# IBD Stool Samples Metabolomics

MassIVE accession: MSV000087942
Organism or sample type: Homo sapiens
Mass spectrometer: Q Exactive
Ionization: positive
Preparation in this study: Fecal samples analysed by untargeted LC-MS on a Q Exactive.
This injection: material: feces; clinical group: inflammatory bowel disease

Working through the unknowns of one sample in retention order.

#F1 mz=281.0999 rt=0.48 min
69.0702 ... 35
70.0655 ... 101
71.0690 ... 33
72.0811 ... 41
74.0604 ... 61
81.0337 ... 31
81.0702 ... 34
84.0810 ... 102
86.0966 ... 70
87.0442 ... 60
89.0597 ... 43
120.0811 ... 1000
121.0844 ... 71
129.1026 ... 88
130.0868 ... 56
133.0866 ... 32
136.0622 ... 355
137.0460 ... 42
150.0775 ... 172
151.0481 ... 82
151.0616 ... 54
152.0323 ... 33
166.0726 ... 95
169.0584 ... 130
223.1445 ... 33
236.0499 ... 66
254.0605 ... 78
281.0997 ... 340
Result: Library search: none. Ranked ion formulas (unconfirmed): C10H13N6O4+ (score 0.23, explains 82%). By mass alone: 166.0726 C6H8N5O+, 151.0616 C6H7N4O+, 150.0775 C6H8N5+, 136.0622 C5H6N5+, 130.0868 C6H12NO2+, 129.1026 C6H13N2O+, 120.0811 C8H10N+, 87.0442 C4H7O2+, 86.0966 C5H12N+, 84.0810 C5H10N+, 74.0604 C3H8NO+, 70.0655 C4H8N+. Often a marker: 136.0622 (protonated adenine), 120.0811 (phenylalanine immonium); isomers are possible.

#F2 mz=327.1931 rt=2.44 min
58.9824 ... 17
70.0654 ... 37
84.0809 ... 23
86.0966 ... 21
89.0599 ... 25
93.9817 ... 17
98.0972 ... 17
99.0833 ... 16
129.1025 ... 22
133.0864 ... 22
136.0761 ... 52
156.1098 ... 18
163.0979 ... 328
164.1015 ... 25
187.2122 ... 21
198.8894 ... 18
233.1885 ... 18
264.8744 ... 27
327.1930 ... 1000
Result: Likely formula C17H22N6O ([M+H]+, ion C17H23N6O+). (p = 0.71).
Fragment ions: m/z 70.0654 C4H8N+; m/z 84.0809 C5H10N+; m/z 86.0966 C5H12N+; m/z 98.0972 C6H12N+; m/z 129.1025 C6H13N2O+; m/z 136.0761 C8H10NO+; m/z 163.0979 C8H11N4+; m/z 327.1930 C17H23N6O+ (precursor)
Ranked candidates for C17H22N6O [M+H]+: [C-]#[N+]CC(=O)N1CCC(C)C(N(C)c2ncnc3[nH]c(C)cc23)C1, p=0.13; CC1CCN(C(=O)CC#N)CC1N(C)c1ncnc2c1ccn2C, p=0.08; Cc1nc(N(C)C2CN(C(=O)CC#N)CCC2C)c2cc[nH]c2n1, p=0.03; Cc1cc2c(N(C)C3CN(C(=O)CC#N)CCC3C)ncnc2[nH]1, p=0.03; other, p=0.73

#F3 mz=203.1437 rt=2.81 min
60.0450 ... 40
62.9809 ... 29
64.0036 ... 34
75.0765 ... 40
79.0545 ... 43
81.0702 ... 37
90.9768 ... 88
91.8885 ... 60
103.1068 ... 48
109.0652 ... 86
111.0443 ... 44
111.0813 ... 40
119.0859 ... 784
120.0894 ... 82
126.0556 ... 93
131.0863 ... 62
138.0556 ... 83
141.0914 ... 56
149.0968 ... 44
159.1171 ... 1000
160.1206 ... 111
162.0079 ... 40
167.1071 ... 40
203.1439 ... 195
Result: Composition C14H19O+; not identified further. This scan alone may not settle the call. (p = 0.96).
Fragment ions: m/z 79.0545 C6H7+; m/z 109.0652 C7H9O+ (loss of C7H10); m/z 119.0859 C9H11+ (loss of C5H8O); m/z 131.0863 C10H11+ (loss of C4H8O); m/z 149.0968 C10H13O+ (loss of C4H6); m/z 159.1171 C12H15+ (loss of C2H4O); m/z 203.1439 C14H19O+ (precursor)

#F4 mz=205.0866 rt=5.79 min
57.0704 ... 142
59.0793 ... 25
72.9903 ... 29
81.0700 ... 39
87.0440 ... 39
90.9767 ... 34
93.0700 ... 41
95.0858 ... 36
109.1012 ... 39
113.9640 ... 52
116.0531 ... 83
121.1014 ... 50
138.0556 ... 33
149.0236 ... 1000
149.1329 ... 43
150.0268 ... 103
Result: Tentatively Monobutyl phthalate, CCCCOC(=O)c1ccccc1C(=O)O (C12H14O4, [M+H-H2O]+). (p = 0.54).
Fragment ions: m/z 57.0704 C4H9+; m/z 93.0700 C7H9+; m/z 121.1014 C9H13+ (loss of C3O3); m/z 149.0236 C8H5O3+ (loss of C4H8)
Ranked candidates for C12H14O4 [M+H-H2O]+: Monobutyl phthalate, CCCCOC(=O)c1ccccc1C(=O)O, p=0.54; other, p=0.46

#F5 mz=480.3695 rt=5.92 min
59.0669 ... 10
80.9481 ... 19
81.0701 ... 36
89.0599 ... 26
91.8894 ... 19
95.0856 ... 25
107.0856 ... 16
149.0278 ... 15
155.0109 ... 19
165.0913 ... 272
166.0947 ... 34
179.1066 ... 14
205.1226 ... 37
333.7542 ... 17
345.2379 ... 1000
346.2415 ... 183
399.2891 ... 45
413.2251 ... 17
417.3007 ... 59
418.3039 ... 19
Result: Likely formula C28H46O5 ([M+NH4]+, ion C28H50NO5+). Some main peaks are unassigned, so the spectrum may be mixed.

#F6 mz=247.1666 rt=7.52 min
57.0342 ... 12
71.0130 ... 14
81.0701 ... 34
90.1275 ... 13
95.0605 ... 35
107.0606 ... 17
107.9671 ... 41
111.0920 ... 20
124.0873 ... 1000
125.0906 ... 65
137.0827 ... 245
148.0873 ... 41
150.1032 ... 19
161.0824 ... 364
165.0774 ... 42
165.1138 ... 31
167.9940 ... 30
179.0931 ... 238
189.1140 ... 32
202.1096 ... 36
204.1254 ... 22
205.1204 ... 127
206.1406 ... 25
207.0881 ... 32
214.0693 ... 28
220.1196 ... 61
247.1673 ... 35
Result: Composition C12H19N6+; not identified further. This scan alone may not settle the call. (p = 0.95).
Fragment ions: m/z 124.0873 C6H10N3+; m/z 137.0827 C6H9N4+; m/z 148.0873 C8H10N3+ (loss of C4H9N3); m/z 161.0824 C8H9N4+ (loss of C4H10N2); m/z 205.1204 C9H13N6+ (loss of C3H6); m/z 247.1673 C12H19N6+ (precursor)

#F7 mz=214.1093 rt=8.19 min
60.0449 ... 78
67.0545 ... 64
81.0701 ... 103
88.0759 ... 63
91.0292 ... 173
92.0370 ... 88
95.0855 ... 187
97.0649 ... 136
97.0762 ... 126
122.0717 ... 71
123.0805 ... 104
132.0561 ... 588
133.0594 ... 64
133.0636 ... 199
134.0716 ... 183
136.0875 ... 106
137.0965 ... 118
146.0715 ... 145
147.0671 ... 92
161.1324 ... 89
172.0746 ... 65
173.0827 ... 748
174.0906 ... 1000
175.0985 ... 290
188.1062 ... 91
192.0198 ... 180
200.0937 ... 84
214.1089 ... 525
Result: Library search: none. Ranked ion formulas (unconfirmed): C11H12N5+ (score 0.51, explains 80%). If right, neutral C11H11N5, [M+H]+. Under C11H12N5+: peaks explained: 200.0937 C10H10N5+, 175.0985 C9H11N4+, 173.0827 C9H9N4+, 147.0671 C7H7N4+, 146.0715 C8H8N3+, 136.0875 C7H10N3+, 134.0716 C7H8N3+, 132.0561 C7H6N3+, 122.0717 C6H8N3+, 97.0762 C5H9N2+, 91.0292 C5H3N2+, 81.0701 C6H9+, 67.0545 C5H7+.

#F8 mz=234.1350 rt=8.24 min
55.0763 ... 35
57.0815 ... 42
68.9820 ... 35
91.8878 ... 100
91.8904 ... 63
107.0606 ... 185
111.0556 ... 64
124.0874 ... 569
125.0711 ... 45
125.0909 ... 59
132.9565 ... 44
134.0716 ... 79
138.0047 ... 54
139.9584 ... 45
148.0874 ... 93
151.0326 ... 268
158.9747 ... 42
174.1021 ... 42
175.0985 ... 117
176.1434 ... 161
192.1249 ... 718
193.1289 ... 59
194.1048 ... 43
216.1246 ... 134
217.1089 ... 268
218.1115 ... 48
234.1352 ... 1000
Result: Tentative composition C11H16N5O+. (p = 0.76).
Fragment ions: m/z 107.0606 C6H7N2+; m/z 111.0556 C5H7N2O+; m/z 124.0874 C6H10N3+; m/z 125.0711 C6H9N2O+; m/z 134.0716 C7H8N3+; m/z 148.0874 C8H10N3+ (loss of C3H6N2O); m/z 174.1021 C10H12N3+ (loss of CH4N2O); m/z 175.0985 C9H11N4+ (loss of C2H5NO); m/z 192.1249 C9H14N5+ (loss of C2H2O); m/z 194.1048 C8H12N5O+ (loss of C3H4); m/z 216.1246 C11H14N5+ (loss of H2O); m/z 217.1089 C11H13N4O+ (loss of NH3); m/z 234.1352 C11H16N5O+ (precursor)
